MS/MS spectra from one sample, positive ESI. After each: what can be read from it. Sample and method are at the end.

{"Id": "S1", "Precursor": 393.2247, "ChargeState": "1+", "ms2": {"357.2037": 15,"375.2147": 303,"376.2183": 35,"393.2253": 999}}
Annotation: Tentatively 6-keto-PGF1a, CCCCCC(O)C=CC1C(O)CC(O)C1CC(=O)CCCCC(=O)O (C20H34O6, [M+Na]+). Likely class: Fatty Acyls. Eluted at 3.9 min.
Chance of each structure for C20H34O6 [M+Na]+: 6-keto-PGF1a, CCCCCC(O)C=CC1C(O)CC(O)C1CC(=O)CCCCC(=O)O 65%; TXB2, CCCCCC(O)C=CC1OC(O)CC(O)C1CC=CCCCC(=O)O 12%; 19R-Hydroxy-PGE1, CC(O)CCCC(O)C=CC1C(O)CC(=O)C1CCCCCCC(=O)O 6%; not listed 17%
Peaks: 393.2253 C20H34NaO6+ precursor; 375.2147 C20H32NaO5+ loss of H2O

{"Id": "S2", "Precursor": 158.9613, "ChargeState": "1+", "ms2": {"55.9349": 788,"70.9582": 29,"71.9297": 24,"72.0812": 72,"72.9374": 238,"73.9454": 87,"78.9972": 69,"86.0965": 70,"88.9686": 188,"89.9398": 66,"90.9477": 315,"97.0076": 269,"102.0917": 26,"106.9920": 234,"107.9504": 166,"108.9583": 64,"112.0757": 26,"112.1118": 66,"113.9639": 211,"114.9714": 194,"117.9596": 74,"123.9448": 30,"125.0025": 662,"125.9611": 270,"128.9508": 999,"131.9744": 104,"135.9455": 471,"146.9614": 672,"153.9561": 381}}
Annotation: Reads as inorganic or metal-containing ion. Eluted at 4.0 min.

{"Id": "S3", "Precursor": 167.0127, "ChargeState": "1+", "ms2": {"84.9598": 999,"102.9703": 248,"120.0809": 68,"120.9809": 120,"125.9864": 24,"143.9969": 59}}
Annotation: Reads as inorganic or metal-containing ion. Eluted at 3.9 min.

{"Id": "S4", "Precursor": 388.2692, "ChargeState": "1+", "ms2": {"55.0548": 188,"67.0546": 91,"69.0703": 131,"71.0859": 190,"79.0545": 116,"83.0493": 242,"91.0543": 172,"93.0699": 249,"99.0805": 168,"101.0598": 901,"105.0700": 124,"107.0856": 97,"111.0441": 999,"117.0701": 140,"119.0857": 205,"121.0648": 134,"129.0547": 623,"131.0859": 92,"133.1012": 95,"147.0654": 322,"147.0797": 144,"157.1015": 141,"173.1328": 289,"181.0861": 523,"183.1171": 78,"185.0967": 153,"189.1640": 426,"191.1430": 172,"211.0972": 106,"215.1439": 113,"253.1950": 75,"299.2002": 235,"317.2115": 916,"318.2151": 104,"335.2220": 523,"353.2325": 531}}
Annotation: Tentatively 6-keto-PGF1a, CCCCCC(O)C=CC1C(O)CC(O)C1CC(=O)CCCCC(=O)O (C20H34O6, [M+NH4]+). Likely class: Fatty Acyls. Eluted at 3.9 min.
Chance of each structure for C20H34O6 [M+NH4]+: 6-keto-PGF1a, CCCCCC(O)C=CC1C(O)CC(O)C1CC(=O)CCCCC(=O)O 60%; CCCCCC(O)C=CC1C(O)CC2OC(C(O)CCCC(=O)O)CC21 5%; CCCCCC=CCC(O)C=CC(O)C1CC(O)C(CCCC(=O)O)O1 4%; not listed 31%
Peaks: 353.2325 C20H33O5+ loss of H2O + NH3; 335.2220 C20H31O4+ loss of 2 H2O + NH3; 317.2115 C20H29O3+ loss of H9NO3; 299.2002 C20H27O2+ loss of H11NO4; 253.1950 C19H25+ loss of CH13NO6; 211.0972 C11H15O4+ loss of C9H23NO2; 191.1430 C13H19O+ loss of C7H19NO5; 189.1640 C14H21+ loss of C6H17NO6; 185.0967 C13H13O+; 183.1171 C14H15+; 181.0861 C10H13O3+; 173.1328 C13H17+; 157.1015 C12H13+; 147.0797 C10H11O+; 147.0654 C6H11O4+; 133.1012 C10H13+; 131.0859 C10H11+; 129.0547 C6H9O3+; 121.0648 C8H9O+; 119.0857 C9H11+; 117.0701 C9H9+; 111.0441 C6H7O2+; 107.0856 C8H11+; 105.0700 C8H9+; 101.0598 C5H9O2+; 99.0805 C6H11O+; 93.0699 C7H9+; 91.0543 C7H7+; 83.0493 C5H7O+; 79.0545 C6H7+; 71.0859 C5H11+; 69.0703 C5H9+; 67.0546 C5H7+; 55.0548 C4H7+

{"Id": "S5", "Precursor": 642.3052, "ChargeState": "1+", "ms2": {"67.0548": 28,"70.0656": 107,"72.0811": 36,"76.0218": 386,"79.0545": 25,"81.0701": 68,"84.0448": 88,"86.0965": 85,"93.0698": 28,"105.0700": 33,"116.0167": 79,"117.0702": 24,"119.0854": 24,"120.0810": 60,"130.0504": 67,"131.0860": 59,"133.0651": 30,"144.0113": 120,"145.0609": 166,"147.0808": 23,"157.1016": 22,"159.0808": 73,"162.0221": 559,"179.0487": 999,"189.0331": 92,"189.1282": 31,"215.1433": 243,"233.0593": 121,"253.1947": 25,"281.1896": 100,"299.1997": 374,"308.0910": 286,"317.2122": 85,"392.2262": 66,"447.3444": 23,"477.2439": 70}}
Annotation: Tentatively prostaglandin A2-S-(R)-glutathione, CCCCCC(O)C=CC1C(SCC(NC(=O)CCC(N)C(=O)O)C(=O)NCC(=O)O)CC(=O)C1CC=CCCCC(=O)O or a related isomer (C30H47N3O10S, [M+H]+). Likely class: Carboxylic acids and derivatives. Eluted at 4.0 min.
Chance of each structure for C30H47N3O10S [M+H]+: prostaglandin J2-S-(S)-glutathione, CCCCCC(O)C=CC1C(=O)CC(SCC(NC(=O)CCC(N)C(=O)O)C(=O)NCC(=O)O)C1CC=CCCCC(=O)O 28%; prostaglandin A2-S-(R)-glutathione, CCCCCC(O)C=CC1C(SCC(NC(=O)CCC(N)C(=O)O)C(=O)NCC(=O)O)CC(=O)C1CC=CCCCC(=O)O 20%; not listed 52%
Peaks: 392.2262 C22H34NO3S+; 317.2122 C20H29O3+; 215.1433 C15H19O+; 162.0221 C5H8NO3S+; 159.0808 C11H11O+; 145.0609 C5H9N2O3+; 144.0113 C5H6NO2S+; 131.0860 C10H11+; 130.0504 C5H8NO3+; 120.0810 C8H10N+; 116.0167 C4H6NOS+; 86.0965 C5H12N+; 84.0448 C4H6NO+; 81.0701 C6H9+; 76.0218 C2H6NS+; 70.0656 C4H8N+

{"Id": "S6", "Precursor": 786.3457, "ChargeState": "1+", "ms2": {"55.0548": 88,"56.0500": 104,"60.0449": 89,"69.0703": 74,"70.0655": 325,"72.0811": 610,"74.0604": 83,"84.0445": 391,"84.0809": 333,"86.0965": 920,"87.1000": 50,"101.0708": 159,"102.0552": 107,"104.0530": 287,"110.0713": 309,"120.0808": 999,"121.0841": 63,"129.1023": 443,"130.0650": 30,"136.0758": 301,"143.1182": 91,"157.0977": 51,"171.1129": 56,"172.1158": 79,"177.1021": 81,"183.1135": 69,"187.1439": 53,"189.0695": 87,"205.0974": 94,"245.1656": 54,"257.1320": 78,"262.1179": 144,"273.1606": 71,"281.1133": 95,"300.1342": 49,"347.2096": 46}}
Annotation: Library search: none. No formula scored well. Small ions: 157.0977 C7H13N2O2+, 143.1182 C7H15N2O+, 136.0758 C8H10NO+, 129.1023 C6H13N2O+, 120.0808 C8H10N+, 110.0713 C5H8N3+, 102.0552 C4H8NO2+, 101.0708 C4H9N2O+, 86.0965 C5H12N+, 84.0809 C5H10N+, 84.0445 C4H6NO+, 74.0604 C3H8NO+, 72.0811 C4H10N+, 70.0655 C4H8N+, 69.0703 C5H9+, 60.0449 C2H6NO+, 56.0500 C3H6N+, 55.0548 C4H7+. Eluted at 3.9 min.

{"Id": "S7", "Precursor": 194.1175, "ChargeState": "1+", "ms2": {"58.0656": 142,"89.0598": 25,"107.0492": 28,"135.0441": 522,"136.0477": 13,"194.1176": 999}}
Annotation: Tentatively (4-carboxyphenyl)methyl-trimethylazanium, C[N+](C)(C)Cc1ccc(C(=O)O)cc1 (C11H16NO2, [M]+). Eluted at 4.0 min.
Chance of each structure for C11H16NO2 [M]+: (4-carboxyphenyl)methyl-trimethylazanium, C[N+](C)(C)Cc1ccc(C(=O)O)cc1 58%; (3-carboxyphenyl)methyl-trimethylazanium, C[N+](C)(C)Cc1cccc(C(=O)O)c1 6%; not listed 36%
Peaks: 194.1176 C11H16NO2+ precursor; 135.0441 C8H7O2+ loss of C3H9N; 107.0492 C7H7O+ loss of C4H9NO; 58.0656 C3H8N+ loss of C8H8O2

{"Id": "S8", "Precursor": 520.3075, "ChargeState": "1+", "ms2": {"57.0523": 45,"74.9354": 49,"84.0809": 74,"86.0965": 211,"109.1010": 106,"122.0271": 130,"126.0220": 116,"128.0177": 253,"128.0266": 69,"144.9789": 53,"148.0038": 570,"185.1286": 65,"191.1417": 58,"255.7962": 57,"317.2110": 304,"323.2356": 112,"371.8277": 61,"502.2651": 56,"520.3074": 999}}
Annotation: Likely formula C27H47NO5S ([M+Na]+, ion C27H47NNaO5S+). This scan alone may not settle the call. Eluted at 4.0 min.
Chance of each structure for C27H47NO5S [M+Na]+: CC1CCC2(C)C(C1)CC(O)C1C2CCC2(C)C(C(C)CCC(=O)NCCS(=O)(=O)O)CCC12 6%; CC(CCC(=O)NCCS(=O)(=O)O)C1CCC2C1(C)CCC1C3(C)CCCCC3CC(O)C12C 5%; COC1CCC2(C)C(CCC3C2CCC2(C)C(C(C)CCC(=O)NCCS(=O)(=O)O)CCC32)C1 (in silico) 5%; CC(CCCC(=O)NCCS(=O)(=O)O)C1CCC2C3CCC4CC(O)CCC4(C)C3CCC12C (in silico) 3%; CC(CC(C)C1CCC2C3CCC4CC(O)CCC4(C)C3CCC12C)C(=O)NCCS(=O)(=O)O 3%; not listed 78%
Peaks: 520.3074 C27H47NNaO5S+ precursor; 323.2356 C21H32NaO+ loss of C6H15NO4S; 317.2110 C20H29O3+; 191.1417 C11H20NaO+; 126.0220 C2H8NO3S+; 122.0271 C3H8NO2S+; 109.1010 C8H13+; 86.0965 C5H12N+; 84.0809 C5H10N+
